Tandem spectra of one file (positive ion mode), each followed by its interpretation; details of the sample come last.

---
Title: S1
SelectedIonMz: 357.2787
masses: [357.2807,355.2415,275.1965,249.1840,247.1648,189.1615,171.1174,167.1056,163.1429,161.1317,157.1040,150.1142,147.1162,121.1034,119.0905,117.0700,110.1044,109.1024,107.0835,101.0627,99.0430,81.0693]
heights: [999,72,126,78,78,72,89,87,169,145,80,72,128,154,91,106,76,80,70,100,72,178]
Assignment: Low-mass fragments fit 161.1317 C12H17+, 147.1162 C11H15+, 117.0700 C9H9+, 81.0693 C6H9+. Formula: undetermined. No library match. Observed at 9.0 min.

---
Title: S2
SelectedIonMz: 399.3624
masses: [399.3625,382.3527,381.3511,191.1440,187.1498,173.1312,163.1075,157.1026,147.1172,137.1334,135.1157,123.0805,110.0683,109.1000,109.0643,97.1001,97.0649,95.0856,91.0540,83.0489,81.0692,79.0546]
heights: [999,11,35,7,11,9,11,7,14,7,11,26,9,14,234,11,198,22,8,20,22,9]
annotation: ["C28H47O+ precursor",null,"C28H45+",null,null,null,null,null,"C11H15+",null,"C10H15+","C8H11O+",null,"C8H13+","C7H9O+","C7H13+","C6H9O+","C7H11+",null,"C5H7O+","C6H9+",null]
Assignment: [M+H]+ of C28H46O; best candidate, uncertain: campest-4-en-3-one, CC(C)C(C)CCC(C)C1CCC2C3CCC4=CC(=O)CCC4(C)C3CCC12C. Likely class: Steroids and steroid derivatives. Estimated probability 0.69. Observed at 8.9 min.
Structure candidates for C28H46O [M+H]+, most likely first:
  campest-4-en-3-one, CC(C)C(C)CCC(C)C1CCC2C3CCC4=CC(=O)CCC4(C)C3CCC12C (69%)
  CCC(C)CCCC(C)C1CCC2C3CCC4=CC(=O)CCC4(C)C3CCC12C (3%)
  other (28%)

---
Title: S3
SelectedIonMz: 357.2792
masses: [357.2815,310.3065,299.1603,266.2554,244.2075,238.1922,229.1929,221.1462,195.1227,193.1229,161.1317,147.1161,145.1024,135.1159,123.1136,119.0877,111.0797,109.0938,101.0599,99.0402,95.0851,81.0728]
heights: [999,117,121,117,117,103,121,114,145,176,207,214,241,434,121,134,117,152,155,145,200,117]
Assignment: Low-mass fragments fit 161.1317 C12H17+, 147.1161 C11H15+, 135.1159 C10H15+, 101.0599 C5H9O2+, 95.0851 C7H11+. Formula: undetermined. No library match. Observed at 9.0 min.

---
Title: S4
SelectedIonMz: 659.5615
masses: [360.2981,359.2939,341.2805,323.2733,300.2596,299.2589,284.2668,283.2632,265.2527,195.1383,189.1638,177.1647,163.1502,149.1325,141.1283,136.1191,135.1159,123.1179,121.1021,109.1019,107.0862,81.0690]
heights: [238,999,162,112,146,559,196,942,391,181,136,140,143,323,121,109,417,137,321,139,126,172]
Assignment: Low-mass fragments fit 149.1325 C11H17+, 135.1159 C10H15+, 81.0690 C6H9+. Formula: undetermined. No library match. Observed at 8.8 min.

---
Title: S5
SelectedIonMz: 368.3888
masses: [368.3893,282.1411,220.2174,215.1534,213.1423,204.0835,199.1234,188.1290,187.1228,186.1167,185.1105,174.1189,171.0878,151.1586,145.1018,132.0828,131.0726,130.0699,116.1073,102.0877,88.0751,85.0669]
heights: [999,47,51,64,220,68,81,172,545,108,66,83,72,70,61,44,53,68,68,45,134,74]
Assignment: Ion formula probably C24H50NO+. This spectrum alone may not be enough to confirm it. Observed at 8.8 min.

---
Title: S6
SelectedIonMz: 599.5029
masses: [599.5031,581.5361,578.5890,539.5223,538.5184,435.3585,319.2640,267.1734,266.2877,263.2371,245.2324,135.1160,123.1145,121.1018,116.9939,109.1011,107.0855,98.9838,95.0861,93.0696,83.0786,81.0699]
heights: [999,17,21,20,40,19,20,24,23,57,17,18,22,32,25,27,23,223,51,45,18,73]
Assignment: Ion formula probably C39H67O4+. Observed at 9.1 min.

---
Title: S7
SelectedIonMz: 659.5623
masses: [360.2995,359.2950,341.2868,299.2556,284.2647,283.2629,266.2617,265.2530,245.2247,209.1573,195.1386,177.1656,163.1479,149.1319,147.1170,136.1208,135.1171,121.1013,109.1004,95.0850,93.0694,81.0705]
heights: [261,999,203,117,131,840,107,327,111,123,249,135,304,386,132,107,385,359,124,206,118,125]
annotation: [null,"C24H39O2+",null,null,null,"C18H35O2+",null,"C18H33O+","C18H29+",null,null,null,"C12H19+","C11H17+","C11H15+",null,"C10H15+","C9H13+","C8H13+","C7H11+","C7H9+","C6H9+"]
Assignment: Ion C42H75O5+, likely [M+H]+ of C42H74O5; structure open. Likely class: Steroids and steroid derivatives. Estimated probability 0.86. Observed at 8.8 min.

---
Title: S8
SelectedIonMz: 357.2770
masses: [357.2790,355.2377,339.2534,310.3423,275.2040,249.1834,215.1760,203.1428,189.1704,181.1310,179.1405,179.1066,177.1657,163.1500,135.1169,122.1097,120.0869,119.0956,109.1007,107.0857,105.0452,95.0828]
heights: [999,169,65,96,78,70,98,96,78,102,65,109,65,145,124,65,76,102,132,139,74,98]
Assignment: The ion is C24H37O2+. A better scan would help confirm this. Observed at 9.0 min.

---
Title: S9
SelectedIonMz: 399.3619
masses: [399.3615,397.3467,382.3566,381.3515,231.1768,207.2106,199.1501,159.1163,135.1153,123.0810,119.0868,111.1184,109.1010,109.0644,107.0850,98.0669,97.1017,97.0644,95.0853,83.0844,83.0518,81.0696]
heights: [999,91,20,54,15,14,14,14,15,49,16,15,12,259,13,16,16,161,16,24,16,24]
annotation: ["C28H47O+ precursor",null,null,"C28H45+",null,"C15H27+",null,"C12H15+",null,"C8H11O+",null,null,"C8H13+","C7H9O+","C8H11+",null,"C7H13+","C6H9O+","C7H11+","C6H11+",null,"C6H9+"]
Assignment: [M+H]+ of C28H46O; best candidate, uncertain: campest-4-en-3-one, CC(C)C(C)CCC(C)C1CCC2C3CCC4=CC(=O)CCC4(C)C3CCC12C. Likely class: Steroids and steroid derivatives. Estimated probability 0.66. Observed at 8.9 min.
Structure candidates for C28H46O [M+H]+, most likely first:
  campest-4-en-3-one, CC(C)C(C)CCC(C)C1CCC2C3CCC4=CC(=O)CCC4(C)C3CCC12C (66%)
  CCC(C)CCCC(C)C1CCC2C3CCC4=CC(=O)CCC4(C)C3CCC12C (3%)
  other (31%)

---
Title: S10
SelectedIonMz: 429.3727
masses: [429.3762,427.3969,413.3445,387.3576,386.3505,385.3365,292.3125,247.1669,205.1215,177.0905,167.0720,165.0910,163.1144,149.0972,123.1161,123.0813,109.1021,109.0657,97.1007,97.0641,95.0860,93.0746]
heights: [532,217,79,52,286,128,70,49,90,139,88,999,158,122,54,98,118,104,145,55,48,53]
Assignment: Low-mass fragments fit 165.0910 C10H13O2+, 123.1161 C9H15+, 97.1007 C7H13+. Tentative formulas, best first: C29H49O2+ 0.47. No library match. Observed at 8.7 min.

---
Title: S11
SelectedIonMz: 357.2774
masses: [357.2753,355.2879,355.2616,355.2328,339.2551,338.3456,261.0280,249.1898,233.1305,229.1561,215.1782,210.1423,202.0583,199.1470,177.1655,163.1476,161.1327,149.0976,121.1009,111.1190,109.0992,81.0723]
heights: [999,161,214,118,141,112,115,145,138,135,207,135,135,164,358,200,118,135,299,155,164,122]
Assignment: Low-mass fragments fit 163.1476 C12H19+, 161.1327 C12H17+, 121.1009 C9H13+. Formula: undetermined. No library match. Observed at 9.0 min.

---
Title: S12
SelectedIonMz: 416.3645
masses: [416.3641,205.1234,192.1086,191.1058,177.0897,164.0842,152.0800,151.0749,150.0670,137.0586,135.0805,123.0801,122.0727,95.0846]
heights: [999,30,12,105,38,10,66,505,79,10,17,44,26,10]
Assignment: Low-mass fragments fit 123.0801 C8H11O+. Tentative formulas, best first: C24H51NO2P+ 0.09. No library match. Observed at 8.8 min.

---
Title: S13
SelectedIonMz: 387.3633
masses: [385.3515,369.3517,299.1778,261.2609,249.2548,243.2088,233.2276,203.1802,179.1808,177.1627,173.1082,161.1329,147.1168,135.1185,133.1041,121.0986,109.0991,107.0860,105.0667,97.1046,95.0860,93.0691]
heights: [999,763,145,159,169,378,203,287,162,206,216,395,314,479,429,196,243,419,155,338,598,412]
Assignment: Ion formula probably C27H47O+. Observed at 9.0 min.

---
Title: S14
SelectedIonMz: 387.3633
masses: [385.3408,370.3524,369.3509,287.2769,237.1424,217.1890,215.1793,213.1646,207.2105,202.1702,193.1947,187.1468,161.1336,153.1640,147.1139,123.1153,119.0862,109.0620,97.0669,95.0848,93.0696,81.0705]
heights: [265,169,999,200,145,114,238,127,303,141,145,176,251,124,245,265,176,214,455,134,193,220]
annotation: [null,null,"C27H45+",null,null,null,"C16H23+",null,"C15H27+","C15H22+•","C14H25+","C14H19+",null,"C11H21+",null,null,"C9H11+",null,null,"C7H11+","C7H9+","C6H9+"]
Assignment: Ion formula probably C27H47O+. Likely class: Steroids and steroid derivatives. Estimated probability 0.89. Observed at 8.9 min.
Structure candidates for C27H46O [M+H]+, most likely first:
  5alpha-cholest-7-en-3beta-ol, CC(C)CCCC(C)C1CCC2C3=CCC4CC(O)CCC4(C)C3CCC21C (26%)
  CC(C)CCCC(C)C1CCC2C3C(CCC12C)C1(C)CCCC(O)C12CC32 (6%)
  zymostenol, CC(C)CCCC(C)C1CCC2C3=C(CCC21C)C1(C)CCC(O)CC1CC3 (6%)
  CC(C)CCCC(C)C1CCC2C3=CCC4CCCC(O)C4(C)C3CCC21C (3%)
  other (59%)

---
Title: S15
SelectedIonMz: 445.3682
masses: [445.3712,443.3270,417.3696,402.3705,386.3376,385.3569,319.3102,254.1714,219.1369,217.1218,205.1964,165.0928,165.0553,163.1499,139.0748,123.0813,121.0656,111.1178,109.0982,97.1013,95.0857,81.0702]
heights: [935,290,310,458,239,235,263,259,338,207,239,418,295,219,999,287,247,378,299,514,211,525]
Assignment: Tentative formulas, best first: C29H49O3+ 0.68. If C29H49O3+: fragments: 219.1369 C14H19O2+, 217.1218 C14H17O2+, 139.0748 C8H11O2+, 97.1013 C7H13+, 95.0857 C7H11+, 81.0702 C6H9+. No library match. Observed at 8.8 min.

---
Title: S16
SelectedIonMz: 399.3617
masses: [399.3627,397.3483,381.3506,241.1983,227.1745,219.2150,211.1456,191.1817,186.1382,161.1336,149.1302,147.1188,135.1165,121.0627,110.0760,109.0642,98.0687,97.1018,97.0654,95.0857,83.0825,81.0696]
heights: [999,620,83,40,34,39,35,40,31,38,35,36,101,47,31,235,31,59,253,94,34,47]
annotation: ["C28H47O+ precursor",null,"C28H45+",null,null,null,null,null,null,null,null,null,"C10H15+",null,null,"C7H9O+",null,"C7H13+","C6H9O+","C7H11+",null,"C6H9+"]
Assignment: Ion C28H47O+, likely [M+H]+ of C28H46O; structure open. Likely class: Steroids and steroid derivatives. Estimated probability 0.74. Observed at 8.9 min.
Structure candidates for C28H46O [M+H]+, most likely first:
  CCC(C)CCCC(C)C1CCC2C3CCC4=CC(=O)CCC4(C)C3CCC12C (14%)
  campesta-7,22E-dien-3beta-ol, CC(C)C(C)C=CC(C)C1CCC2C3=CCC4CC(O)CCC4(C)C3CCC21C (9%)
  24-Methylenecholesterol, C=C(CCC(C)C1CCC2C3CC=C4CC(O)CCC4(C)C3CCC12C)C(C)C (6%)
  campest-4-en-3-one, CC(C)C(C)CCC(C)C1CCC2C3CCC4=CC(=O)CCC4(C)C3CCC12C (5%)
  CC(C)CCCC(C)C1CCC2C3C(C)CC4=CC(=O)CCC4(C)C3CCC12C (4%)
  other (62%)

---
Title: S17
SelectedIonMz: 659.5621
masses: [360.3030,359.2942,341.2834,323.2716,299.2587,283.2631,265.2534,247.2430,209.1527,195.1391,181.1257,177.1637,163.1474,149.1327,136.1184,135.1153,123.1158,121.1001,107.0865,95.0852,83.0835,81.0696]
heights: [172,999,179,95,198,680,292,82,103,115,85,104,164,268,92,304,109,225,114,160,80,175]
annotation: ["C24H40O2+•","C24H39O2+","C24H37O+","C24H35+","C18H35O3+","C18H35O2+",null,null,"C13H21O2+",null,null,"C13H21+","C12H19+","C11H17+",null,null,"C9H15+","C9H13+",null,"C7H11+",null,"C6H9+"]
Assignment: Ion C42H75O5+, likely [M+H]+ of C42H74O5; structure open. Likely class: Steroids and steroid derivatives. Estimated probability 0.86. Observed at 8.8 min.

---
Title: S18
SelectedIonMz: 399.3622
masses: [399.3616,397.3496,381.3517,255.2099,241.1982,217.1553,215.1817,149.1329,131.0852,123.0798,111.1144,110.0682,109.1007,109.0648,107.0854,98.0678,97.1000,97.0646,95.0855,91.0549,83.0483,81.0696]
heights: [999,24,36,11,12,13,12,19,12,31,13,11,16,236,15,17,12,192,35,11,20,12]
annotation: ["C28H47O+ precursor",null,"C28H45+","C19H27+",null,null,null,"C11H17+","C10H11+","C8H11O+",null,null,"C8H13+","C7H9O+","C8H11+",null,"C7H13+","C6H9O+","C7H11+","C7H7+","C5H7O+","C6H9+"]
Assignment: [M+H]+ of C28H46O; best candidate, uncertain: campest-4-en-3-one, CC(C)C(C)CCC(C)C1CCC2C3CCC4=CC(=O)CCC4(C)C3CCC12C. Likely class: Steroids and steroid derivatives. Estimated probability 0.67. Observed at 8.9 min.
Structure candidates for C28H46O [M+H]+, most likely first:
  campest-4-en-3-one, CC(C)C(C)CCC(C)C1CCC2C3CCC4=CC(=O)CCC4(C)C3CCC12C (67%)
  CCC(C)CCCC(C)C1CCC2C3CCC4=CC(=O)CCC4(C)C3CCC12C (3%)
  other (30%)

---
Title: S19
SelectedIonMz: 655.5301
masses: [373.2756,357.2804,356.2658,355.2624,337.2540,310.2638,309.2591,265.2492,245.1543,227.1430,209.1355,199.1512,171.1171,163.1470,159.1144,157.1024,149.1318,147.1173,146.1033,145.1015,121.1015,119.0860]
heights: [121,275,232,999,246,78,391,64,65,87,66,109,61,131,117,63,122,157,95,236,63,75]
annotation: [null,null,null,"C24H35O2+",null,null,null,null,null,"C16H19O+",null,null,"C13H15+","C12H19+",null,null,"C11H17+","C11H15+",null,"C11H13+","C9H13+","C9H11+"]
Assignment: Ion C42H71O5+, likely [M+H]+ of C42H70O5; structure open. Likely class: Steroids and steroid derivatives. A better scan would help confirm this. Estimated probability 0.79. Observed at 9.0 min.
Structure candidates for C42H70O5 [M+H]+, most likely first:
  12-keto lithocholic acid-oleic acid, CCCCCCCCC=CCCCCCCCC(=O)OC1CCC2(C)C(CCC3C2CC(=O)C2(C)C(C(C)CCC(=O)O)CCC32)C1 (in silico) (11%)
  other (89%)

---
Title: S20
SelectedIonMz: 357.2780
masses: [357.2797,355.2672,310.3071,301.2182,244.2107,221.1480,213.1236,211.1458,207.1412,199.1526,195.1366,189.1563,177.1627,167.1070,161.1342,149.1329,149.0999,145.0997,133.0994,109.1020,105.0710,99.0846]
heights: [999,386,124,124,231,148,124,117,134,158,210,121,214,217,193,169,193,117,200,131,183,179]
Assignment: The ion is C24H37O2+. A better scan would help confirm this. Observed at 8.9 min.

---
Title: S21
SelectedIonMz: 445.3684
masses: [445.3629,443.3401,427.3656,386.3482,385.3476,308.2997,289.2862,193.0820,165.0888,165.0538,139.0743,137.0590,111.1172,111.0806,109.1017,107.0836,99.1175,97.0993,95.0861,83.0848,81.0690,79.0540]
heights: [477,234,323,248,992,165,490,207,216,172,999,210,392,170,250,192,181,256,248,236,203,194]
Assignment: Ion formula probably C29H49O3+. Observed at 8.7 min.

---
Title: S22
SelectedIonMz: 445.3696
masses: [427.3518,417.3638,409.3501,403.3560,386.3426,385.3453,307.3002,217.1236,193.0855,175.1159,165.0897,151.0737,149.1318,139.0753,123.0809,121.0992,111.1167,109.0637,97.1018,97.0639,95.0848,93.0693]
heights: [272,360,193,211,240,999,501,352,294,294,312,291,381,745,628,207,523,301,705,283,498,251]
annotation: [null,null,null,"C27H47O2+",null,"C27H45O+","C21H39O+",null,"C11H13O3+",null,"C10H13O2+",null,"C11H17+","C8H11O2+","C8H11O+",null,"C8H15+","C7H9O+","C7H13+","C6H9O+","C7H11+","C7H9+"]
Assignment: Ion formula probably C29H49O3+. A better scan would help confirm this. Estimated probability 0.79. Observed at 8.7 min.

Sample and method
Source: Homo sapiens
Instrument: maXis
Study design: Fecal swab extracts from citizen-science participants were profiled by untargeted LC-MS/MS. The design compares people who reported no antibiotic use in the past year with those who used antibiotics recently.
Extract: 90% ethanol
Method: RP C18 LC-MS/MS positive, maXis qTOF
Material: feces (swab extract)
Study: AMG 500 antibiotics 09222016
Tags: Fecal, American Gut, antibiotic
